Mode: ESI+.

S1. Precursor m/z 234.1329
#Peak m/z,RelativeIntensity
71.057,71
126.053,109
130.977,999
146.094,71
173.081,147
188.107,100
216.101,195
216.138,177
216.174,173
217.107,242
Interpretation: Tentative composition C10H20NO5+. Another ion of the same compound would help confirm this. tR 748 s.

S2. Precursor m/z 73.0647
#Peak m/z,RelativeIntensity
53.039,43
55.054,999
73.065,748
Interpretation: Likely formula C4H8O ([M+H]+, ion C4H9O+). Likely class: Organooxygen compounds. Estimated probability 0.95. tR 765 s.
Peak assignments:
  73.065 C4H9O+ (precursor)
  55.054 C4H7+ (H2O lost)
Ranked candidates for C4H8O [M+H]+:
  Butanone, CCC(C)=O (0.47)
  2-methylpropanal, CC(C)C=O (0.11)
  not listed (0.42)

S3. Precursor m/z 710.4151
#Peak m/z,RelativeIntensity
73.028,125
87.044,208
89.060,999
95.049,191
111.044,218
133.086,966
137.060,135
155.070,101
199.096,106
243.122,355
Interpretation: By mass alone: 89.060 C4H9O2+, 87.044 C4H7O2+, 73.028 C3H5O2+. Possible markers: 89.060 (polyethylene glycol unit). Candidate ion formulas, none certain: C30H64NO17+ 0.09. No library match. tR 754 s.

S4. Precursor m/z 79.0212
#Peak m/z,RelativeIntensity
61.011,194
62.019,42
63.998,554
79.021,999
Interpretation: Best structure, with high confidence: Dimethyl sulfoxide, C[S+](C)[O-] (C2H6OS, [M+H]+). Estimated probability 0.90. tR 746 s.
Peak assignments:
  79.021 C2H7OS+ (precursor)
  61.011 C2H5S+ (H2O lost)
Ranked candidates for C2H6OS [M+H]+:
  Dimethyl sulfoxide, C[S+](C)[O-] (0.90)
  not listed (0.10)

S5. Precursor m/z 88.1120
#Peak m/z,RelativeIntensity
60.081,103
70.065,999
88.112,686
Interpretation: Likely formula C5H13N ([M+H]+, ion C5H14N+). tR 745 s.

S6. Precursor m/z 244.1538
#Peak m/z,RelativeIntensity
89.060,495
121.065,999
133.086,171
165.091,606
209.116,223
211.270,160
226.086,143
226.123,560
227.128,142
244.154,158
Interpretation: Likely 2-[2-(2-phenoxyethoxy)ethoxy]ethanol, OCCOCCOCCOc1ccccc1 (C12H18O4, [M+NH4]+). Estimated probability 0.73. tR 737 s.
Peak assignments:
  244.154 C12H22NO4+ (precursor)
  209.116 C12H17O3+ (H2O + NH3 lost)
  165.091 C10H13O2+ (C2H9NO2 lost)
  133.086 C6H13O3+
  121.065 C8H9O+
  89.060 C4H9O2+
Ranked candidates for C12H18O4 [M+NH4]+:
  2-[2-(2-phenoxyethoxy)ethoxy]ethanol, OCCOCCOCCOc1ccccc1 (0.73)
  not listed (0.27)

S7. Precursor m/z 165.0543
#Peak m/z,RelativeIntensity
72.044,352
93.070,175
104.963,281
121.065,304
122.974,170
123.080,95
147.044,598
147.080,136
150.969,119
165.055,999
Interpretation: The ion is C9H9O3+. tR 757 s.

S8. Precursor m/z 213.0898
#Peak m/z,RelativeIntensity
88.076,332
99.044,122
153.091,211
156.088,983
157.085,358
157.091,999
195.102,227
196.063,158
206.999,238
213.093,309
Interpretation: Tentative composition C14H13O2+. The call may need more than this one scan. Some main peaks are unassigned, so the spectrum may be mixed. tR 766 s.

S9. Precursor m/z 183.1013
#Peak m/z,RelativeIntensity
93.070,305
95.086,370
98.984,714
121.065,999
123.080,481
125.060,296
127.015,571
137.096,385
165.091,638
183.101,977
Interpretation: Neutral losses: H2O to 165.091, CH2O2 to 137.096, C2H4O2 to 123.080. By mass alone: 95.086 C7H11+, 93.070 C7H9+. No formula scored well. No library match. tR 752 s.

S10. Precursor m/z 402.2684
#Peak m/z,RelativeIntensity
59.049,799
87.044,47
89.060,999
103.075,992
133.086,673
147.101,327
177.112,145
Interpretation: Tentatively COCCOCCOCCOCCOCCOCCOCCOCCO (C17H36O9, [M+NH4]+). Likely class: Organooxygen compounds. Estimated probability 0.70. tR 755 s.
Peak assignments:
  177.112 C8H17O4+
  147.101 C7H15O3+
  133.086 C6H13O3+
  103.075 C5H11O2+
  89.060 C4H9O2+
  87.044 C4H7O2+
  59.049 C3H7O+
Ranked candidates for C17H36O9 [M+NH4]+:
  COCCOCCOCCOCCOCCOCCOCCOCCO (0.70)
  not listed (0.30)

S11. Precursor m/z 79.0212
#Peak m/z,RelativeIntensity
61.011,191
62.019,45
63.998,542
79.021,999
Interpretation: Best structure, with high confidence: Dimethyl sulfoxide, C[S+](C)[O-] (C2H6OS, [M+H]+). Estimated probability 0.90. tR 757 s.
Peak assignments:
  79.021 C2H7OS+ (precursor)
  61.011 C2H5S+ (H2O lost)
Ranked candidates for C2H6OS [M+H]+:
  Dimethyl sulfoxide, C[S+](C)[O-] (0.90)
  not listed (0.10)

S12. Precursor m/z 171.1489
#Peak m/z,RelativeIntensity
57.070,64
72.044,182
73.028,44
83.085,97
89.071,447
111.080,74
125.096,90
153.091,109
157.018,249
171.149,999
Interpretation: [M+H]+ of C9H18N2O; a weak lead is 3-Cyclohexyl-1,1-dimethylurea, CN(C)C(=O)NC1CCCCC1 or something close to it. Estimated probability 0.57. tR 753 s.
Peak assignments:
  171.149 C9H19N2O+ (precursor)
  125.096 C8H13O+ (CH6N2 lost)
  111.080 C7H11O+ (C2H8N2 lost)
  89.071 C3H9N2O+ (C6H10 lost)
  83.085 C6H11+ (C3H8N2O lost)
  72.044 C3H6NO+ (C6H13N lost)
  57.070 C4H9+
Ranked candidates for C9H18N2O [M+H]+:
  3-Cyclohexyl-1,1-dimethylurea, CN(C)C(=O)NC1CCCCC1 (0.29)
  not listed (0.71)

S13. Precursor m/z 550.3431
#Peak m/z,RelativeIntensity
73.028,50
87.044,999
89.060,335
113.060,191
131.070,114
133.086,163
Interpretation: Likely formula C23H48O13 ([M+NH4]+, ion C23H52NO13+). Estimated probability 0.74. tR 762 s.
Peak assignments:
  133.086 C6H13O3+
  131.070 C6H11O3+
  113.060 C6H9O2+
  89.060 C4H9O2+
  87.044 C4H7O2+
  73.028 C3H5O2+
Ranked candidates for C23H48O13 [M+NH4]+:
  COC(O)COCCOCCOCCOCCOCCOCCOCCOCCOCCOCCO (0.18)
  OCCOCCOCCOCC(COCCOCCO)(COCCOCCO)COCCOCCO (0.04)
  not listed (0.78)

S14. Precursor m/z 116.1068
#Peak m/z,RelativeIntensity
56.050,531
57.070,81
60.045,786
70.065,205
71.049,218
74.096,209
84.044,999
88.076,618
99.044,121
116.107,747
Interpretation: The ion is C6H14NO+. Estimated probability 1.00. tR 753 s.
Peak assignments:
  116.107 C6H14NO+ (precursor)
  88.076 C4H10NO+ (C2H4 lost)
  74.096 C4H12N+ (C2H2O lost)
  71.049 C4H7O+ (C2H7N lost)
  70.065 C4H8N+ (C2H6O lost)
  60.045 C2H6NO+ (C4H8 lost)
  57.070 C4H9+ (C2H5NO lost)
  56.050 C3H6N+ (C3H8O lost)

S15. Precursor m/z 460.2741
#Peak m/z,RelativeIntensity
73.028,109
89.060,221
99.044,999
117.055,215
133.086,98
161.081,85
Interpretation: Likely formula C19H38O11 ([M+NH4]+, ion C19H42NO11+). Estimated probability 0.88. tR 749 s.
Peak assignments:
  161.081 C7H13O4+
  133.086 C6H13O3+
  117.055 C5H9O3+
  99.044 C5H7O2+
  89.060 C4H9O2+
  73.028 C3H5O2+
Ranked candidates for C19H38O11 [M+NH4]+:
  O=C(O)CCOCCOCCOCCOCCOCCOCCOCCOCCO (0.30)
  O=C(CCOCCOCCOCCOCCOCCOCCOCCO)OCCO (in silico) (0.08)
  not listed (0.62)

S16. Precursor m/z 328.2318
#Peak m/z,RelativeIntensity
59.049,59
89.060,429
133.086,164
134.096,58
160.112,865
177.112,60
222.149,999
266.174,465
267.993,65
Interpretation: Tentative composition C14H34NO7+. tR 752 s.

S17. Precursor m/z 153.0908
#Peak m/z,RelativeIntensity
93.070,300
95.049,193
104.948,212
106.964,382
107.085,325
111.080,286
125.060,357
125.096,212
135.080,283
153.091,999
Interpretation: The ion is C9H13O2+. Estimated probability 0.96. tR 760 s.
Peak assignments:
  153.091 C9H13O2+ (precursor)
  135.080 C9H11O+ (H2O lost)
  125.096 C8H13O+ (CO lost)
  125.060 C7H9O2+ (C2H4 lost)
  111.080 C7H11O+ (C2H2O lost)
  107.085 C8H11+ (CH2O2 lost)
  95.049 C6H7O+ (C3H6O lost)
  93.070 C7H9+ (C2H4O2 lost)

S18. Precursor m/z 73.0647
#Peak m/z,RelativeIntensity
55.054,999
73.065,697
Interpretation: Likely formula C4H8O ([M+H]+, ion C4H9O+). Likely class: Organooxygen compounds. Estimated probability 0.95. tR 750 s.
Peak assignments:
  73.065 C4H9O+ (precursor)
  55.054 C4H7+ (H2O lost)
Ranked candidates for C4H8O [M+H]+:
  Butanone, CCC(C)=O (0.47)
  2-methylpropanal, CC(C)C=O (0.11)
  not listed (0.42)

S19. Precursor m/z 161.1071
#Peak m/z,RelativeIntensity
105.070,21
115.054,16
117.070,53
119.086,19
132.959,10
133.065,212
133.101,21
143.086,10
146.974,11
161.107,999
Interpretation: The ion is C10H13N2+. tR 740 s.

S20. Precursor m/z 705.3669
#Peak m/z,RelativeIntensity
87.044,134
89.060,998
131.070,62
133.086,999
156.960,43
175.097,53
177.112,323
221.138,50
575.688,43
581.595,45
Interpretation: By mass alone: 131.070 C6H11O3+, 89.060 C4H9O2+, 87.044 C4H7O2+. Possible markers: 89.060 (polyethylene glycol unit). Candidate ion formulas, none certain: C34H57O15+ 0.42. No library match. tR 748 s.

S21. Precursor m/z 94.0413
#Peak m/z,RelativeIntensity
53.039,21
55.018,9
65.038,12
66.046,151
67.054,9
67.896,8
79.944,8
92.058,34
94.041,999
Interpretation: Neutral losses: CO to 66.046. By mass alone: 65.038 C5H5+, 55.018 C3H3O+, 53.039 C4H5+. No formula scored well. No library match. tR 766 s.

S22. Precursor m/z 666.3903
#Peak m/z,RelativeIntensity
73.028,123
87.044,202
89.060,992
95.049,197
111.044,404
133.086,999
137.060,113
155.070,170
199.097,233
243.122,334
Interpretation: By mass alone: 89.060 C4H9O2+, 87.044 C4H7O2+, 73.028 C3H5O2+. Possible markers: 89.060 (polyethylene glycol unit). Candidate ion formulas, none certain: C28H60NO16+ 0.13. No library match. tR 743 s.

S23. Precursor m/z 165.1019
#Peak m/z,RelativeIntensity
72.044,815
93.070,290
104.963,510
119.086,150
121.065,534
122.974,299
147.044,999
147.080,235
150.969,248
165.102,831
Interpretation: The ion is C9H13N2O+. tR 759 s.

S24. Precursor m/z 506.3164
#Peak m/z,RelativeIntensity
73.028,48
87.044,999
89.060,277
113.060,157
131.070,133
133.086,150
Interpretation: Tentative composition C21H48NO12+. Likely class: Organooxygen compounds. Estimated probability 0.69. tR 751 s.
Peak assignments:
  133.086 C6H13O3+
  131.070 C6H11O3+
  113.060 C6H9O2+
  89.060 C4H9O2+
  87.044 C4H7O2+
  73.028 C3H5O2+
Ranked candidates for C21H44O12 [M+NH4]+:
  OCCOCCOCC(COCCOCCO)(COCCOCCO)COCCOCCO (0.10)
  COC(O)COCCOCCOCCOCCOCCOCCOCCOCCOCCO (0.05)
  not listed (0.85)

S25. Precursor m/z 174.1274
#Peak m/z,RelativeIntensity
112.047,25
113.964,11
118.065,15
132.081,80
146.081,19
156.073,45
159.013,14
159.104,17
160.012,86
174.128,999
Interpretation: Likely formula C12H15N ([M+H]+, ion C12H16N+). tR 760 s.

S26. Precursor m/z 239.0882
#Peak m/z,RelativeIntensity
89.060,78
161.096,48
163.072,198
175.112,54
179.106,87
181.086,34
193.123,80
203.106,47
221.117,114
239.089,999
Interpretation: Tentative composition C10H16NaO5+. Another ion of the same compound would help confirm this. Estimated probability 0.86. tR 758 s.
Peak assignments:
  239.089 C10H16NaO5+ (precursor)
  181.086 C10H13O3+ (H3NaO2 lost)
  163.072 C8H12NaO2+ (C2H4O3 lost)
  89.060 C4H9O2+

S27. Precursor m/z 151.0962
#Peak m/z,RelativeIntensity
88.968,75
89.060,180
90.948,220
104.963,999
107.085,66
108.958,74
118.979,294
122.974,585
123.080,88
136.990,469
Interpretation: Likely formula C6H14O4 ([M+H]+, ion C6H15O4+). Some main peaks are unassigned, so the spectrum may be mixed. tR 743 s.

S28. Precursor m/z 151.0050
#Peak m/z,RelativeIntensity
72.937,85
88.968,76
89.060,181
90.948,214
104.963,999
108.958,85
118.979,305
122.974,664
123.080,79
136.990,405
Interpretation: Reads as inorganic or metal-containing ion. Estimated probability 0.80. tR 742 s.

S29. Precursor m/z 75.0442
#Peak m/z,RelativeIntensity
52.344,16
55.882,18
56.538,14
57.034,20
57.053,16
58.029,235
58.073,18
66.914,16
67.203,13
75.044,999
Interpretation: Likely formula C3H6O2 ([M+H]+, ion C3H7O2+). tR 747 s.

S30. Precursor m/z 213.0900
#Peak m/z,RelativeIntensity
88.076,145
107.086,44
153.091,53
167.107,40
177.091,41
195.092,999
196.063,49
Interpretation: Tentative composition C14H13O2+. The call may need more than this one scan. tR 744 s.

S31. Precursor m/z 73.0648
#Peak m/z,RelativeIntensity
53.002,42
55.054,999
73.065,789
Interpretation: Likely formula C4H8O ([M+H]+, ion C4H9O+). Likely class: Organooxygen compounds. Estimated probability 0.95. tR 738 s.
Peak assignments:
  73.065 C4H9O+ (precursor)
  55.054 C4H7+ (H2O lost)
Ranked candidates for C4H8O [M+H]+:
  Butanone, CCC(C)=O (0.47)
  2-methylpropanal, CC(C)C=O (0.11)
  not listed (0.42)

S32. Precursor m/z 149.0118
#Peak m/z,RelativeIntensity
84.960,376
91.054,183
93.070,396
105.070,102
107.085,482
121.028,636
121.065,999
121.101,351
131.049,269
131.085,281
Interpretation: No formula scored well. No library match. tR 750 s.

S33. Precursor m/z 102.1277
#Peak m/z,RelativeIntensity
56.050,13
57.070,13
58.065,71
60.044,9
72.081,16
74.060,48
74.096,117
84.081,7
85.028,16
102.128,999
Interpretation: Tentatively Triethylamine, CCN(CC)CC (C6H15N, [M+H]+). Likely class: Organonitrogen compounds. Estimated probability 0.56. tR 753 s.
Peak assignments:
  102.128 C6H16N+ (precursor)
  74.096 C4H12N+ (C2H4 lost)
  72.081 C4H10N+ (C2H6 lost)
  58.065 C3H8N+ (C3H8 lost)
  57.070 C4H9+ (C2H7N lost)
Ranked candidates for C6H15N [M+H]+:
  Triethylamine, CCN(CC)CC (0.56)
  not listed (0.44)

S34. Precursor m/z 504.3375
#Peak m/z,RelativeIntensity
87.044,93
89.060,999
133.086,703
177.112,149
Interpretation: [M+NH4]+ of C22H46O11; a weak lead is OCCOCCOCCOCCOCCCCOCCOCCOCCOCCOCCO or something close to it. Likely class: Organooxygen compounds. Estimated probability 0.52. tR 740 s.
Peak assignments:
  177.112 C8H17O4+
  133.086 C6H13O3+
  89.060 C4H9O2+
  87.044 C4H7O2+
Ranked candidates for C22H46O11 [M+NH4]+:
  CCOCCOCCOCCOCCOCCOCCOCCOCCOCCOCCO (0.30)
  OCCOCCOCCOCCOCCCCOCCOCCOCCOCCOCCO (0.03)
  not listed (0.67)

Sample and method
Mass spectrometer: Q Exactive HF
This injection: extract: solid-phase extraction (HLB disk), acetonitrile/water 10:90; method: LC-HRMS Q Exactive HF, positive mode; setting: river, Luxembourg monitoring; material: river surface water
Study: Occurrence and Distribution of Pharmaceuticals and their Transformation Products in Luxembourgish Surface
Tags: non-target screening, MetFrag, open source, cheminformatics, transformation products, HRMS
